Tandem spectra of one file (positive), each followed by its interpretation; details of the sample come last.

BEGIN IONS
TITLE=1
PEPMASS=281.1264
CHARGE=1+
136.0525 6 C6H11KN+
154.0864 71 C8H12NO2+
172.0969 100 C8H14NO3+
264.1000 12 C12H19KNO3+ (NH3 lost)
281.1266 35 precursor
END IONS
Ion formula probably C12H22KN2O3+. Another ion of the same compound would help confirm this. Estimated probability 0.59. It comes off at 75 s.

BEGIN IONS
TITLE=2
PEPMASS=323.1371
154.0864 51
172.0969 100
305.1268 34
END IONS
Tentative formulas, best first: C13H24ClN2O5+, score 0.15. Neutral losses: H2O to 305.1268. By mass alone: 172.0969 C8H14NO3+, 154.0864 C8H12NO2+. It comes off at 93 s.

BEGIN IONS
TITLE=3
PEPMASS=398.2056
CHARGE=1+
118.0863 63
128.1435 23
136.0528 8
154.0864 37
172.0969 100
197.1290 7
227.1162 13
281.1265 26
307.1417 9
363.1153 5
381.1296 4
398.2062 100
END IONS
By mass alone: 172.0969 C8H14NO3+, 154.0864 C8H12NO2+, 128.1435 C8H18N+, 118.0863 C5H12NO2+. It comes off at 98 s.

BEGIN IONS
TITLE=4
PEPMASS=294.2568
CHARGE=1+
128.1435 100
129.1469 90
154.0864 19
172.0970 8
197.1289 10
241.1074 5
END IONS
No confident match or formula. It comes off at 100 s.

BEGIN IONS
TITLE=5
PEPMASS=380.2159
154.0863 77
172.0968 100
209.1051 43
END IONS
Tentative formulas, best first: C17H31N3NaO5+, score 0.08. By mass alone: 172.0968 C8H14NO3+, 154.0863 C8H12NO2+. It comes off at 89 s.

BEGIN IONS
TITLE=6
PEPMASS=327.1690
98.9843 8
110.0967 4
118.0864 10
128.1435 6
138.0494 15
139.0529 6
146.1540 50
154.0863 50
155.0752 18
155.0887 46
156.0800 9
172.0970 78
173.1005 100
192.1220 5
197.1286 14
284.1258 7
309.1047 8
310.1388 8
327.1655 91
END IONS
By mass alone: 172.0970 C8H14NO3+, 154.0863 C8H12NO2+, 146.1540 C8H20NO+, 128.1435 C8H18N+, 118.0864 C5H12NO2+. It comes off at 77 s.

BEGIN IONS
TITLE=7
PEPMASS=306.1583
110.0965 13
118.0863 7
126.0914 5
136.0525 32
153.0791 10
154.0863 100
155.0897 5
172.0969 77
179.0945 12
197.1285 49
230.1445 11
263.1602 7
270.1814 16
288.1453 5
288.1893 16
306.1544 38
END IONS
Tentative formulas, best first: C13H25ClN3O3+, score 0.13; C12H25N3O4P+, score 0.09. Neutral losses: HCl to 270.1814. By mass alone: 172.0969 C8H14NO3+, 154.0863 C8H12NO2+, 118.0863 C5H12NO2+, 110.0965 C7H12N+. It comes off at 82 s.

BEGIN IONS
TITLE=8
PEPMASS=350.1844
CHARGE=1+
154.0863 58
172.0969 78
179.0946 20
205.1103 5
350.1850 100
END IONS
By mass alone: 172.0969 C8H14NO3+, 154.0863 C8H12NO2+. It comes off at 83 s.

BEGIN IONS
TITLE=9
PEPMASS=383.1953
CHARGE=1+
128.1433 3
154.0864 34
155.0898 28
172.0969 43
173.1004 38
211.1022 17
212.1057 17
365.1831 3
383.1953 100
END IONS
By mass alone: 172.0969 C8H14NO3+, 154.0864 C8H12NO2+, 128.1433 C8H18N+. It comes off at 92 s.

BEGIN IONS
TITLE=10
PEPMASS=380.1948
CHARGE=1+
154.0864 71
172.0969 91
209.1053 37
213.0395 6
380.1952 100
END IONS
Tentative formulas, best first: C16H31ClN3O5+, score 0.10. By mass alone: 172.0969 C8H14NO3+, 154.0864 C8H12NO2+. It comes off at 78 s.

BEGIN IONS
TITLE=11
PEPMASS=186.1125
81.0701 3 C6H9+
85.0650 5 C5H9O+
86.0602 3 C4H8NO+
86.0682 4
104.0707 6 C4H10NO2+ (C5H6O lost)
108.0889 3
109.0649 3 C7H9O+ (C2H7NO2 lost)
110.0601 9 C6H8NO+ (C3H8O2 lost)
110.0682 4
111.0679 2
123.0805 3
126.0549 2 C6H8NO2+ (C3H8O lost)
126.0912 2 C7H12NO+ (C2H4O2 lost)
126.0997 2
126.1277 6
132.0891 2
140.1065 2 C8H14NO+ (CH2O2 lost)
140.1436 4
150.1002 3
151.0756 2 C9H11O2+ (H2O + NH3 lost)
168.1006 15
186.1126 100 precursor
END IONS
Composition C9H16NO3+; not identified further. Estimated probability 1.00. It comes off at 100 s.

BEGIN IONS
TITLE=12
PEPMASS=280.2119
83.0493 22 C5H7O+
97.0285 7 C5H5O2+
98.0965 30 C6H12N+
101.0598 89 C5H9O2+
116.1071 9 C6H14NO+
136.0524 8
138.0494 6
138.1278 7 C9H16N+
154.0864 9 C8H12NO2+
156.1385 49
165.0912 7
174.1490 88 C9H20NO2+
197.1288 8
203.1170 12
204.1050 9
204.1177 7
218.1754 12 C11H24NO3+ (C2H6O2 lost)
227.0918 8
245.1022 17
262.1472 16
262.2014 14 C13H28NO4+ (H2O lost)
280.2125 100 precursor
END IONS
Ion C13H30NO5+, likely [M+H]+ of C13H29NO5; structure open. Estimated probability 0.84. It comes off at 72 s.

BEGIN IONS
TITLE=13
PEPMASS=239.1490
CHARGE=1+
89.0598 100 C4H9O2+
95.0492 5 C6H7O+
99.0442 4 C5H7O2+
105.0335 10 C7H5O+
133.0860 44
137.0601 4 C8H9O2+
154.0866 5
163.0755 9
177.1127 5 C8H17O4+ (C2H6O2 lost)
179.0694 4
END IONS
Tentatively pentaethylene glycol, OCCOCCOCCOCCOCCO (C10H22O6, [M+H]+). Likely class: Organooxygen compounds. Estimated probability 0.60. It comes off at 75 s.
Candidates for C10H22O6 [M+H]+, with the chance of each: pentaethylene glycol, OCCOCCOCCOCCOCCO, p=0.60 | not listed, p=0.40

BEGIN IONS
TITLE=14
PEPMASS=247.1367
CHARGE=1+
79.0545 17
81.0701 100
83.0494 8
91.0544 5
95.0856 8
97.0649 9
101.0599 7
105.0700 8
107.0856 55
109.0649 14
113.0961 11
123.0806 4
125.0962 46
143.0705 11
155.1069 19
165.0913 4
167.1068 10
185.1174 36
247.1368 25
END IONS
Tentative formulas, best first: C12H23O3S+, score 0.84. Top candidate: [M+H]+ of C12H22O3S. If C12H23O3S+: assigned ions: 185.1174 C10H17O3+, 167.1068 C10H15O2+, 165.0913 C10H13O2+, 155.1069 C9H15O2+, 143.0705 C7H11O3+, 125.0962 C8H13O+, 113.0961 C7H13O+, 109.0649 C7H9O+, 107.0856 C8H11+, 105.0700 C8H9+, 101.0599 C5H9O2+, 97.0649 C6H9O+, 95.0856 C7H11+, 91.0544 C7H7+, 83.0494 C5H7O+, 81.0701 C6H9+, 79.0545 C6H7+. It comes off at 90 s.

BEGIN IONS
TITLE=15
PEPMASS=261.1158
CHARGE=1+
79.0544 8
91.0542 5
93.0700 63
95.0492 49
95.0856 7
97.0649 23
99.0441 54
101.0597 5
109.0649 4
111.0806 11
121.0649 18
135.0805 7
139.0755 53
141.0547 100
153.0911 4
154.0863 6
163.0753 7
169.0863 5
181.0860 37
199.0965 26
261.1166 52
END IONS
Tentative formulas, best first: C12H21O4S+, score 0.87. If C12H21O4S+: assigned ions: 199.0965 C10H15O4+, 181.0860 C10H13O3+, 169.0863 C9H13O3+, 163.0753 C10H11O2+, 153.0911 C9H13O2+, 141.0547 C7H9O3+, 139.0755 C8H11O2+, 121.0649 C8H9O+, 111.0806 C7H11O+, 109.0649 C7H9O+, 101.0597 C5H9O2+, 99.0441 C5H7O2+, 97.0649 C6H9O+, 95.0856 C7H11+, 95.0492 C6H7O+, 93.0700 C7H9+, 91.0542 C7H7+, 79.0544 C6H7+. It comes off at 71 s.

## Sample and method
Source given for the study: environmental samples
MS platform: Q Exactive
Study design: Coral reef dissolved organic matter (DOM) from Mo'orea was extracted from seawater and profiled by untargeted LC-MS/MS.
Material: seawater DOM (PPL extract)
Setting: coral reef, Mo'orea
Method: Q Exactive LC-MS/MS, PPL extract
Data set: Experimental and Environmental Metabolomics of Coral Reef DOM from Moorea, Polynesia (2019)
